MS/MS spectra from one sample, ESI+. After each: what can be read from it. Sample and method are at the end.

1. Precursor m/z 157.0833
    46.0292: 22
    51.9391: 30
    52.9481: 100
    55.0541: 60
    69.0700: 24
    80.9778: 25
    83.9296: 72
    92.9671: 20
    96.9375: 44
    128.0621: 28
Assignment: No confident formula. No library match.

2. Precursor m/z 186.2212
    41.0388: 25 "C3H5+ (C9H23N lost)"
    54.9479: 5
    57.0703: 67 "C4H9+ (C8H19N lost)"
    74.0971: 50 "C4H12N+ (C8H16 lost)"
    86.0942: 6
    93.0564: 4
    130.1583: 49 "C8H20N+ (C4H8 lost)"
    138.9774: 4
    139.8853: 5
    186.2208: 100 "C12H28N+ precursor"
Assignment: Tentative composition C12H28N+. The call may need more than this one scan. Estimated probability 0.83.

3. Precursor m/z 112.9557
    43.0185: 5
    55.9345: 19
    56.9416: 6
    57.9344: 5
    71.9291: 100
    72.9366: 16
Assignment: Reads as inorganic or metal-containing ion. Estimated probability 0.80.

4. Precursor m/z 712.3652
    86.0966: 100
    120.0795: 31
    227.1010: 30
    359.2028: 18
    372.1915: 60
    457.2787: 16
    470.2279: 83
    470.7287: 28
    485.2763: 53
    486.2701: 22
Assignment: Small ions: 86.0966 C5H12N+. No confident formula. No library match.

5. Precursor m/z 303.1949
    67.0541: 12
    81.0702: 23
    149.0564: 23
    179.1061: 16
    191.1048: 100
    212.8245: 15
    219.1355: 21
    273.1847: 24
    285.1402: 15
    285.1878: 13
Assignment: Composition C19H27O3+; not identified further.

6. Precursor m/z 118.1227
    44.0500: 24 "C2H6N+ (C4H10O lost)"
    45.0339: 9 "C2H5O+ (C4H11N lost)"
    58.0656: 59 "C3H8N+ (C3H8O lost)"
    59.0733: 100
    71.9287: 5
    72.0808: 14 "C4H10N+ (C2H6O lost)"
    72.9358: 6
    100.1120: 12 "C6H14N+ (H2O lost)"
    118.1205: 4
Assignment: Likely N,N-Diethylethanolamine, CCN(CC)CCO (C6H15NO, [M+H]+). Likely class: Organonitrogen compounds. Estimated probability 0.79.
Candidates for C6H15NO [M+H]+, with the chance of each: N,N-Diethylethanolamine, CCN(CC)CCO: 0.79 | other: 0.21

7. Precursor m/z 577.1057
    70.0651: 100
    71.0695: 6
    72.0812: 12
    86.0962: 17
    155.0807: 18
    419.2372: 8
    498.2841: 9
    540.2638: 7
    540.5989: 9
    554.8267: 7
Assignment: Small ions: 86.0962 C5H12N+, 72.0812 C4H10N+, 70.0651 C4H8N+. No confident formula. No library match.

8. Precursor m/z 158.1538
    41.0395: 62
    46.0292: 100 "CH4NO+ (C8H16 lost)"
    57.0706: 95 "C4H9+ (C5H11NO lost)"
    57.9352: 30
    71.0508: 9
    72.9863: 27
    84.9388: 15
    98.9596: 9
    102.0906: 50 "C5H12NO+ (C4H8 lost)"
    158.1530: 18 "C9H20NO+ precursor"
Assignment: Tentative composition C9H20NO+. The call may need more than this one scan. Estimated probability 0.72.
Candidates for C9H19NO [M+H]+, with the chance of each: N,N-dibutylformamide, CCCCN(C=O)CCCC: 0.11 | N,N-bis(2-methylpropyl)formamide, CC(C)CN(C=O)CC(C)C: 0.04 | other: 0.85

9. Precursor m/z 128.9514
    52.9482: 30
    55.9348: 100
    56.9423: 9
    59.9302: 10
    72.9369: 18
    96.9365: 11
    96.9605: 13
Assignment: Reads as inorganic or metal-containing ion. Estimated probability 0.80.

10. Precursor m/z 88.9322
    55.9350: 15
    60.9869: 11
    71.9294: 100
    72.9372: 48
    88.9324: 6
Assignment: Reads as inorganic or metal-containing ion. Estimated probability 0.80.

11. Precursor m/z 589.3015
    58.9594: 2
    86.0949: 2
    122.0705: 2 "C6H8N3+"
    343.1650: 42 "C19H23N2O4+"
    344.1675: 3
    464.2154: 5 "C26H30N3O5+ (C7H11NO lost)"
    465.2200: 7
    466.2253: 3
    467.2387: 5 "C26H33N3O5+•"
    589.3004: 100 "C33H41N4O6+ precursor"
Assignment: [M+H]+ of C33H40N4O6; best candidate, uncertain: C=CC1=C(C)C(CC2=NC(=Cc3[nH]c(CC4NC(=O)C(C)=C4CC)c(C)c3CCC(=O)O)C(CCC(=O)O)=C2C)NC1=O. Likely class: Tetrapyrroles and derivatives. Estimated probability 0.64.
Candidates for C33H40N4O6 [M+H]+, with the chance of each: C=CC1=C(C)C(CC2=NC(=Cc3[nH]c(CC4NC(=O)C(C)=C4CC)c(C)c3CCC(=O)O)C(CCC(=O)O)=C2C)NC1=O: 0.64 | other: 0.36

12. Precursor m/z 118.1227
    44.0499: 35 "C2H6N+ (C4H10O lost)"
    45.0339: 11 "C2H5O+ (C4H11N lost)"
    58.0656: 69 "C3H8N+ (C3H8O lost)"
    59.0733: 100
    71.9292: 6
    72.0808: 27 "C4H10N+ (C2H6O lost)"
    72.9369: 20
    74.0965: 10 "C4H12N+ (C2H4O lost)"
    100.1122: 10 "C6H14N+ (H2O lost)"
    118.1221: 10 "C6H16NO+ precursor"
Assignment: Likely N,N-Diethylethanolamine, CCN(CC)CCO (C6H15NO, [M+H]+). Likely class: Organonitrogen compounds. Estimated probability 0.79.
Candidates for C6H15NO [M+H]+, with the chance of each: N,N-Diethylethanolamine, CCN(CC)CCO: 0.79 | other: 0.21

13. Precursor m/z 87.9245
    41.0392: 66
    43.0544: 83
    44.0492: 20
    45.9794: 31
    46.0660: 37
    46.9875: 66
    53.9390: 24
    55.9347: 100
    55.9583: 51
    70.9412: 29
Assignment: No confident formula. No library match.

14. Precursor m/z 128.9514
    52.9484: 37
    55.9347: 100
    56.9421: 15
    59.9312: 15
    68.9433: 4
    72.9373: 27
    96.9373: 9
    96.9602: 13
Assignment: Reads as inorganic or metal-containing ion. Estimated probability 0.80.

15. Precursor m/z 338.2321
    60.0805: 23 "C3H10N+"
    85.0282: 100 "C4H5O2+"
    93.0696: 28 "C7H9+"
    107.0844: 11 "C8H11+"
    133.1003: 8 "C10H13+"
    135.1165: 32 "C10H15+"
    144.1011: 7 "C7H14NO2+ (C12H18O2 lost)"
    149.1312: 11 "C11H17+ (C8H15NO4 lost)"
    157.0489: 10 "C7H9O4+ (C12H23N lost)"
    338.2316: 47 "C19H32NO4+ precursor"
Assignment: C19H32NO4+; most likely C19H31NO4 as [M+H]+. No structure assigned. Estimated probability 0.79.

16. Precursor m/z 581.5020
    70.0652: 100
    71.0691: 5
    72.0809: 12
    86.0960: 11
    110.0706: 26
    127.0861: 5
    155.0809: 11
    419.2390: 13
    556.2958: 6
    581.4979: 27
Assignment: Small ions: 155.0809 C7H11N2O2+, 127.0861 C6H11N2O+, 110.0706 C5H8N3+, 86.0960 C5H12N+, 72.0809 C4H10N+, 70.0652 C4H8N+. No confident formula. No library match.

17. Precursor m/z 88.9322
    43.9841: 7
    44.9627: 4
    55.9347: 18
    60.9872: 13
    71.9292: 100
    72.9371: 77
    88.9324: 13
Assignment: Reads as inorganic or metal-containing ion. Estimated probability 0.80.

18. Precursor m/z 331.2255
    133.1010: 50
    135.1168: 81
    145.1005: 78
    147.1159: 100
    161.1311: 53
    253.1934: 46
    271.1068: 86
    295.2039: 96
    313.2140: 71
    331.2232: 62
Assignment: Neutral losses: H2O to 313.2140, 2 H2O to 295.2039. Small ions: 147.1159 C11H15+, 145.1005 C11H13+, 135.1168 C10H15+, 133.1010 C10H13+. No confident formula. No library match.

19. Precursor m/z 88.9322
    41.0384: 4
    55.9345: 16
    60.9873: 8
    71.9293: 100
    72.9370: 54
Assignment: Reads as inorganic or metal-containing ion. Estimated probability 0.80.

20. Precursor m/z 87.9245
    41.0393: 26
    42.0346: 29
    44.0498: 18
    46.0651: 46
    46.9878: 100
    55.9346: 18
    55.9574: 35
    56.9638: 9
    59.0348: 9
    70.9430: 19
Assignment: Reads as inorganic or metal-containing ion. Estimated probability 0.80.

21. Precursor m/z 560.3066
    133.1013: 10 "C10H13+"
    141.0180: 45 "C6H5O4+"
    271.2012: 11
    277.1938: 27 "C21H25+"
    295.2050: 59 "C21H27O+"
    313.2155: 100
    314.2188: 12
    331.2260: 86 "C21H31O3+"
    332.2326: 10
    349.2337: 10
Assignment: C27H46NO11+; most likely C27H42O11 as [M+NH4]+. No structure assigned. Likely class: Steroids and steroid derivatives. Estimated probability 0.87.
Candidates for C27H42O11 [M+NH4]+, with the chance of each: CC12CCC(OC3OC(C(=O)O)C(O)C(O)C3O)CC1CCC1C2C(O)CC2(C)C1CCC2(O)C(=O)CO: 0.12 | Cortolone-3-glucuronide, CC12CC(OC3OC(C(=O)O)C(O)C(O)C3O)CCC1CCC1C2C(=O)CC2(C)C1CCC2(O)C(O)CO: 0.09 | other: 0.79

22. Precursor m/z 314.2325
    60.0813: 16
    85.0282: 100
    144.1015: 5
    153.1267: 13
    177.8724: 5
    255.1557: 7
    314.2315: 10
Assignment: Ranked ion formulas (unconfirmed): C17H32NO4+ (49% of fragment height). Assuming C17H32NO4+: assigned ions: 153.1267 C10H17O+, 144.1015 C7H14NO2+, 85.0282 C4H5O2+, 60.0813 C3H10N+. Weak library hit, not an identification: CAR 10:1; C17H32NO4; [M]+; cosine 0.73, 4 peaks.

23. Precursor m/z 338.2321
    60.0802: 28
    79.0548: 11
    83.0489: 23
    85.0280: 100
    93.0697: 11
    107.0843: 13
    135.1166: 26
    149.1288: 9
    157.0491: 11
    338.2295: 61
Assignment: Small ions: 135.1166 C10H15+, 93.0697 C7H9+, 85.0280 C4H5O2+, 83.0489 C5H7O+, 60.0802 C3H10N+. Ranked ion formulas (unconfirmed): C19H32NO4+ (60% of fragment height). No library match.

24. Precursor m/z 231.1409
    43.0550: 16 "C3H7+ (C9H16O2S lost)"
    61.0107: 42 "C2H5S+ (C10H18O2 lost)"
    69.0701: 100 "C5H9+ (C7H14O2S lost)"
    83.0858: 36 "C6H11+ (C6H12O2S lost)"
    84.9595: 30
    93.0699: 37 "C7H9+ (C5H14O2S lost)"
    97.0639: 22 "C6H9O+ (C6H14OS lost)"
    107.0845: 18 "C8H11+ (C4H12O2S lost)"
    135.1189: 24
    156.8891: 19
Assignment: Tentative composition C12H23O2S+. The call may need more than this one scan. Estimated probability 0.84.

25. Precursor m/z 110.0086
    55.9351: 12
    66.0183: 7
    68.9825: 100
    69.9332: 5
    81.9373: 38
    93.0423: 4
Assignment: Reads as inorganic or metal-containing ion. Estimated probability 0.80.

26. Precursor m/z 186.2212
    41.0396: 25
    46.0662: 11
    57.0699: 47 "C4H9+ (C8H19N lost)"
    72.0802: 7 "C4H10N+ (C8H18 lost)"
    74.0969: 9 "C4H12N+ (C8H16 lost)"
    100.9569: 6
    109.9740: 5
    125.0761: 7
    130.1583: 23 "C8H20N+ (C4H8 lost)"
    186.2202: 100 "C12H28N+ precursor"
Assignment: Tentative composition C12H28N+. The call may need more than this one scan. Estimated probability 0.82.

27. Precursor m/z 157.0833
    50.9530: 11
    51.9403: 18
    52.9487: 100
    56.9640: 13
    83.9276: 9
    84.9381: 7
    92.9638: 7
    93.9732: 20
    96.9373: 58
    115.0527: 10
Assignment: Reads as inorganic or metal-containing ion. Estimated probability 0.80.

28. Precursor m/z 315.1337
    85.0285: 100 "C4H5O2+"
    86.0310: 22
    136.0757: 17 "C8H10NO+ (C9H9NO3 lost)"
    190.0871: 14
    241.0954: 16
    243.1118: 14 "C14H15N2O2+ (C3H4O2 lost)"
    255.1112: 26 "C15H15N2O2+ (C2H4O2 lost)"
    283.1078: 14 "C16H15N2O3+ (CH4O lost)"
    297.1239: 12 "C17H17N2O3+ (H2O lost)"
    315.1341: 69 "C17H19N2O4+ precursor"
Assignment: Tentative composition C17H19N2O4+. Estimated probability 0.84.

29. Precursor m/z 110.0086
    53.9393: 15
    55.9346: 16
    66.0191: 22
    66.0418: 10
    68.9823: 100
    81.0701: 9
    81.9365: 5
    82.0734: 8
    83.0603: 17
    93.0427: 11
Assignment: Reads as inorganic or metal-containing ion. Estimated probability 0.80.

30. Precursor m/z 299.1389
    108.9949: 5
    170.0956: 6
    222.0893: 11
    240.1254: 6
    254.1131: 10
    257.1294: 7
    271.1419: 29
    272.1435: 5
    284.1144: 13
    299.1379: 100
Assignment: Neutral losses: C5H7NO3 to 170.0956. Small ions: 170.0956 C12H12N+. No confident formula. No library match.

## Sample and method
Species: Homo sapiens
Instrument: 6545 Q-TOF LC/MS
Project: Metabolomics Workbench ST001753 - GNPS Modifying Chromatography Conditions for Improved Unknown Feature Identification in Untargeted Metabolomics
